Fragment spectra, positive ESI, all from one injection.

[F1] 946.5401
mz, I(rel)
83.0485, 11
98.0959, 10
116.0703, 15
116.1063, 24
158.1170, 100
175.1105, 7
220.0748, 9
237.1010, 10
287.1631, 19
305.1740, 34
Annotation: Fragments with one fitting formula: 158.1170 C8H16NO2+, 116.1063 C6H14NO+, 116.0703 C5H10NO2+, 98.0959 C6H12N+, 83.0485 C5H7O+. It comes off at 552 s.

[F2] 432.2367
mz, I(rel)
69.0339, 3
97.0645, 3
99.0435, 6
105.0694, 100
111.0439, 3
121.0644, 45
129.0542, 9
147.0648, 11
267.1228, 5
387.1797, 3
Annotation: Tentative composition C24H34NO6+. It comes off at 472 s.
Peak formulas, by exact mass: m/z 99.0435 C5H7O2+; m/z 105.0694 C8H9+; m/z 121.0644 C8H9O+; m/z 129.0542 C6H9O3+; m/z 147.0648 C6H11O4+

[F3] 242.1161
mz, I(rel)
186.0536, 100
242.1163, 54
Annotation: Precursor loses C4H8 to 186.0536. It comes off at 487 s.

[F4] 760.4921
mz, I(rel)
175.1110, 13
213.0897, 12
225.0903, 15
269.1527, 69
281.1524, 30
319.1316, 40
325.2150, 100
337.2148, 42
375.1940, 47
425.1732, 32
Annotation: Unknown. It comes off at 662 s.

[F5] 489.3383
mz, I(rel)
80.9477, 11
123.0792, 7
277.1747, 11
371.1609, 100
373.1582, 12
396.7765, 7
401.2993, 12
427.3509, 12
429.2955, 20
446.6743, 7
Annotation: Tentative composition C24H50NaO8+. Another ion of the same compound would help confirm this. It comes off at 612 s.

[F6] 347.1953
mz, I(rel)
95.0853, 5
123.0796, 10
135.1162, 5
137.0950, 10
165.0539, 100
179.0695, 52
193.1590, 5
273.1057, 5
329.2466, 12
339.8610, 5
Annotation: Composition C15H33NaO5P+; not identified further. Another ion of the same compound would help confirm this. It comes off at 545 s.

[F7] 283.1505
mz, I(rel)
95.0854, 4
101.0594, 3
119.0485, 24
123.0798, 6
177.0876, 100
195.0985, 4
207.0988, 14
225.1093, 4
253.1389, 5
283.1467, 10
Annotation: Tentative composition C13H24NaO5+. Another ion of the same compound would help confirm this. It comes off at 381 s.
Peak formulas, by exact mass: m/z 119.0485 C8H7O+; m/z 123.0798 C8H11O+; m/z 177.0876 C9H14NaO2+; m/z 207.0988 C10H16NaO3+ (C3H8O2 lost)

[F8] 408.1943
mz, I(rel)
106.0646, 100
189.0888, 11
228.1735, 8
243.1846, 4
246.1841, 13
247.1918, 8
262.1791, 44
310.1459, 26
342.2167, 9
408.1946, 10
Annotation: Ranked ion formulas (unconfirmed): C20H30N3O4S+ (89% of fragment height). The first would be C20H29N3O4S as [M+H]+. If C20H30N3O4S+: assigned ions: 342.2167 C20H28N3O2+, 310.1459 C16H24NO3S+, 262.1791 C16H24NO2+, 246.1841 C16H24NO+, 228.1735 C16H22N+, 106.0646 C7H8N+. It comes off at 564 s.

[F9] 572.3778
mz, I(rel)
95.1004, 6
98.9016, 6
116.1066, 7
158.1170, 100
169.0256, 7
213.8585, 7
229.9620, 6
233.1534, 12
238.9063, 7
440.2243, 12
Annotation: Tentative composition C30H54NO9+. It comes off at 388 s.
Structure candidates for C30H53NO9 [M+H]+, most likely first: CCC1OC(=O)C(C)C(O)C(C)C(OC2OC(C)CC(N(C)C)C2O)C(C)(OC)CC(C)C(=O)C(C)=CC1(C)O: 0.26; none of these: 0.74
Peak formulas, by exact mass: m/z 116.1066 C6H14NO+; m/z 158.1170 C8H16NO2+; m/z 233.1534 C15H21O2+

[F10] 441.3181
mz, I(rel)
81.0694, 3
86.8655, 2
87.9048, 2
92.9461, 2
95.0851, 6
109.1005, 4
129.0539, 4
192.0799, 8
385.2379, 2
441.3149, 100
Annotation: Fragments with one fitting formula: 129.0539 C6H9O3+, 109.1005 C8H13+, 95.0851 C7H11+, 81.0694 C6H9+. It comes off at 652 s.

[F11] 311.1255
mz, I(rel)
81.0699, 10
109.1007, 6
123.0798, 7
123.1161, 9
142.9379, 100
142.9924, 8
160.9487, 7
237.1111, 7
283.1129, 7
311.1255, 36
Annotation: Fragments with one fitting formula: 123.1161 C9H15+, 123.0798 C8H11O+, 109.1007 C8H13+, 81.0699 C6H9+. It comes off at 552 s.

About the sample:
Acquired on: LTQ Orbitrap Elite
Sample metadata: run type: standard; material: sea spray aerosol on filter
Title: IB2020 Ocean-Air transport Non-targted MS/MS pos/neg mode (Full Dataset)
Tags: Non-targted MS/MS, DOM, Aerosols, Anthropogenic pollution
